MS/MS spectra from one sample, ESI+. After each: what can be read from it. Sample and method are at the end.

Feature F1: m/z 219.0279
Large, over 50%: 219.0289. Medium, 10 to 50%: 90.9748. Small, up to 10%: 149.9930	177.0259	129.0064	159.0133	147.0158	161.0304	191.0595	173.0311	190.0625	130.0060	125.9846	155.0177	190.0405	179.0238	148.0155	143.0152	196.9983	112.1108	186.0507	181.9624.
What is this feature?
Reads as inorganic or metal-containing ion. A better scan would help confirm this. (p = 0.78). tR 0.3 min.

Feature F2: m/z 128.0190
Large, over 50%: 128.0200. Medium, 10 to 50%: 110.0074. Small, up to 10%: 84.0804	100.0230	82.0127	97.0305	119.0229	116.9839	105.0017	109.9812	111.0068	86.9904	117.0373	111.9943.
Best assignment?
Losses from the precursor: H2O to 110.0074, CO to 100.0230, CH2O2 to 82.0127. Formula: undetermined. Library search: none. tR 0.3 min.

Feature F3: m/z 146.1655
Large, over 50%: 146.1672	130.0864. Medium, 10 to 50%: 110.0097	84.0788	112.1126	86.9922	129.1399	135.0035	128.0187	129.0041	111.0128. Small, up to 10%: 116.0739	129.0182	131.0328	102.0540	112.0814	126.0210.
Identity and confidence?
Formula: undetermined. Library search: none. tR 0.3 min.

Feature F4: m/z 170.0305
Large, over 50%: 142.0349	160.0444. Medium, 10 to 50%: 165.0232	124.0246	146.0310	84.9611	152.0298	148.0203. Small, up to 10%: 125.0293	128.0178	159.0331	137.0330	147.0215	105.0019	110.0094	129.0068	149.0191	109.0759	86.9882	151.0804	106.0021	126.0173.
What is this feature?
Losses from the precursor: CO to 142.0349, CH2O2 to 124.0246. Formula: undetermined. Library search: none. tR 0.3 min.

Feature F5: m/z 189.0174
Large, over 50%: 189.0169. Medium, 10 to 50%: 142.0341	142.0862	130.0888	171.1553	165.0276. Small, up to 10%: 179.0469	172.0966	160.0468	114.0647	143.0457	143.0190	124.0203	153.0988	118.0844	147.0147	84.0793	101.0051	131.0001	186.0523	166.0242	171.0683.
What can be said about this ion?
Formula: undetermined. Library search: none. tR 0.3 min.

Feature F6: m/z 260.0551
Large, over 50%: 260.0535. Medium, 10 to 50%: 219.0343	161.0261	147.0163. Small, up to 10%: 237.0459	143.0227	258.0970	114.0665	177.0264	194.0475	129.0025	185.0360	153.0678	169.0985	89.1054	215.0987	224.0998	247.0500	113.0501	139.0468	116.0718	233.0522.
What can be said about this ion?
Ion formula probably C6H15NO8P+. A better scan would help confirm this. tR 0.3 min.

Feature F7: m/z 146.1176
Large, over 50%: 146.1173 [precursor]. Medium, 10 to 50%: 100.1111 [C6H14N+ (CH2O2 lost)]	128.1057. Small, up to 10%: 130.0495	84.0421	130.0861 [C6H12NO2+ (CH4 lost)]	129.1116	102.0552 [C4H8NO2+ (C3H8 lost)]	118.0866 [C5H12NO2+ (C2H4 lost)]	101.0580	86.0579	84.0802 [C5H10N+ (C2H6O2 lost)]	86.0949	101.1161	120.0807	87.0395	102.0885	131.0903	106.0495	85.0265	100.0746.
What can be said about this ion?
The ion is C7H16NO2+. A better scan would help confirm this. (p = 0.93). tR 0.3 min.

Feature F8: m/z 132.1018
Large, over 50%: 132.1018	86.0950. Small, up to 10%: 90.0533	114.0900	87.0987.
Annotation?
Ion formula probably C6H14NO2+. A better scan would help confirm this. tR 0.3 min.

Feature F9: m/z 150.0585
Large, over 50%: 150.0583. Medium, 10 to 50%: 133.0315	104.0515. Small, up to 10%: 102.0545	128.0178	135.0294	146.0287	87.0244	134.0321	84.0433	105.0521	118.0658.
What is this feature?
The ion is C5H12NO2S+. A better scan would help confirm this. tR 0.3 min.

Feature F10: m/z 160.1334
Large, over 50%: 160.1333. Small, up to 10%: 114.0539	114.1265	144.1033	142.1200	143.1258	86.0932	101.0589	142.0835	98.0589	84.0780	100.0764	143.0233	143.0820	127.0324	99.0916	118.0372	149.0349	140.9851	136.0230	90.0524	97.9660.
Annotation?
Ion formula probably C8H18NO2+. tR 0.4 min.

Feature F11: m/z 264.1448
Large, over 50%: 246.1341 [C11H20NO5+ (H2O lost)]. Medium, 10 to 50%: 264.1461 [precursor]	132.1000	228.1233 [C11H18NO4+ (2 H2O lost)]	200.1265	86.0947	122.0707	247.1378	137.0441 [C4H9O5+]	182.1167 [C10H16NO2+ (CH6O4 lost)]. Small, up to 10%: 126.0564	218.1416	229.1355	146.0625	202.1028	245.1127	171.0121	245.0628	95.0851 [C7H11+]	132.0635	144.0492	174.1322.
What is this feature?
Likely formula C11H21NO6 ([M+H]+, ion C11H22NO6+). (p = 0.74). tR 0.4 min.

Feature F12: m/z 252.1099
Large, over 50%: 136.0619 [C5H6N5+]. Medium, 10 to 50%: 252.1102 [precursor]	137.0486.
Which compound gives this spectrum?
[M+H]+ of C10H13N5O3; probably Deoxyadenosine, Nc1ncnc2c1ncn2C1CC(O)C(CO)O1 or a near isomer. A better scan would help confirm this. (p = 0.76). tR 0.4 min.
Structure candidates for C10H13N5O3 [M+H]+, most likely first: cordycepin, Nc1ncnc2c1ncn2C1OC(CO)CC1O: 0.25; Deoxyadenosine, Nc1ncnc2c1ncn2C1CC(O)C(CO)O1: 0.07; 5'-deoxyadenosine, CC1OC(n2cnc3c(N)ncnc32)C(O)C1O: 0.07; Oxetanocin A, Nc1ncnc2c1ncn2C1OC(CO)C1CO: 0.04; none of these: 0.57

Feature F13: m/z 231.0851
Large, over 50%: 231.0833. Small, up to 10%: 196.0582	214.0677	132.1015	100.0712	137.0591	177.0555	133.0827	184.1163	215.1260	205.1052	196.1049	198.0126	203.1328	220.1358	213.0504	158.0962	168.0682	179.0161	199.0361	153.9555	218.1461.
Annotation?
Ion formula probably C8H16NaO6+. This ion alone may not settle the call. tR 0.4 min.

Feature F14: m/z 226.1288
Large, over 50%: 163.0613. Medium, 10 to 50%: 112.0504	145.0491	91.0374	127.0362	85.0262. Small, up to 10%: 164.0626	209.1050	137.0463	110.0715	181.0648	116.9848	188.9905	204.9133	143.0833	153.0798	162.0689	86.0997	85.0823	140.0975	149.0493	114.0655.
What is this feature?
Ion formula probably C8H20NO6+. A better scan would help confirm this. tR 0.5 min.

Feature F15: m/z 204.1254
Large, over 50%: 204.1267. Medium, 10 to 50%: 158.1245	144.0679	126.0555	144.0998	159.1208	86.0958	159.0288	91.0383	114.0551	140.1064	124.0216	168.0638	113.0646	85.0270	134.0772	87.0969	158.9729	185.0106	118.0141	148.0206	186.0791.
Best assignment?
Low-mass fragments fit 86.0958 C5H12N+. Possible markers: 86.0958 (leucine or isoleucine immonium). Formula: undetermined. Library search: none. tR 0.5 min.

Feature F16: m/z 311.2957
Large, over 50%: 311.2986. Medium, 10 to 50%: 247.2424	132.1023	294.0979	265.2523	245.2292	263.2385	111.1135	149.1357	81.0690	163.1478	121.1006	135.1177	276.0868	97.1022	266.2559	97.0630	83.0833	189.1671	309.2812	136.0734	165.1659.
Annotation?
Losses from the precursor: C2H6O to 265.2523. Formula: undetermined. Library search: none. tR 0.5 min.

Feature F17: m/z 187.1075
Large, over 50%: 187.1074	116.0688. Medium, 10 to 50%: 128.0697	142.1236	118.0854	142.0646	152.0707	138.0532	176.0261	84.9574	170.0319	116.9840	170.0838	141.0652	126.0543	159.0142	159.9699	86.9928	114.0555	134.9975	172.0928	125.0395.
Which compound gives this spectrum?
Ion formula probably C8H15N2O3+. A better scan would help confirm this. tR 0.5 min.

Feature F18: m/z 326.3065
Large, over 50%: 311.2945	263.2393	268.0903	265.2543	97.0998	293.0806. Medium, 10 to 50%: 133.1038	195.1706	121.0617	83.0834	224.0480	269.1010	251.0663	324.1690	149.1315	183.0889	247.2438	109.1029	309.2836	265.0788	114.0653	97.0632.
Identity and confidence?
The ion is C20H40NO2+. Much of the strong signal is not assigned to this ion. tR 0.5 min.

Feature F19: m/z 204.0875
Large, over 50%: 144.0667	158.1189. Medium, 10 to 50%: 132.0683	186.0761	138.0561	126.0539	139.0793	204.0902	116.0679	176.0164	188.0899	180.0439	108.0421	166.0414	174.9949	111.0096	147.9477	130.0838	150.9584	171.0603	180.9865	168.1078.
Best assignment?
The ion is C8H14NO5+. tR 0.5 min.

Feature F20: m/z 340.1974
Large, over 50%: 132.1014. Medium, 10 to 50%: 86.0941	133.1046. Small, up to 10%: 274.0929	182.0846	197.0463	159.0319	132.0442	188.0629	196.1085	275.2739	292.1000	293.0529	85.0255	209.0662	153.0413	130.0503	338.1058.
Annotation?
Formula candidates: C14H30NO8+ 0.14. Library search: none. tR 0.5 min.

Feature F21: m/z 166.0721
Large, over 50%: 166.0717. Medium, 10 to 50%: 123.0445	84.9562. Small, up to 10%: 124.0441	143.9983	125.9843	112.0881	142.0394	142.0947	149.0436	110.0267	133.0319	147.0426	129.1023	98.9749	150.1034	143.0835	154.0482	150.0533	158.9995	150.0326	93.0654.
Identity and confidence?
Ion formula probably C5H12NO5+. This ion alone may not settle the call. tR 0.5 min.

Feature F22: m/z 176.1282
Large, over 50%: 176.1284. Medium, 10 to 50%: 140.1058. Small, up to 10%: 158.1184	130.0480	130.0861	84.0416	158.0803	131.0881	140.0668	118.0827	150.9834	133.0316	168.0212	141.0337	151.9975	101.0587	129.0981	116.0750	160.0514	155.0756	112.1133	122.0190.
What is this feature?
The ion is C8H18NO3+. A better scan would help confirm this. tR 0.5 min.

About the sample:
Sample origin: Mus musculus
Acquired on: maXis
Study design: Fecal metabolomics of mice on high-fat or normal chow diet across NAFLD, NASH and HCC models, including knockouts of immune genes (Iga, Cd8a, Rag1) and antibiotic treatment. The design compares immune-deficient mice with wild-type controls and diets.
Antibiotics: none
Strain: C57Bl/6
Genotype: Iga knockout
Treatment: normal chow diet
Time: 6 months
Health: no IgA
Material: feces
Extract: ethanol-water (9:1)
Method: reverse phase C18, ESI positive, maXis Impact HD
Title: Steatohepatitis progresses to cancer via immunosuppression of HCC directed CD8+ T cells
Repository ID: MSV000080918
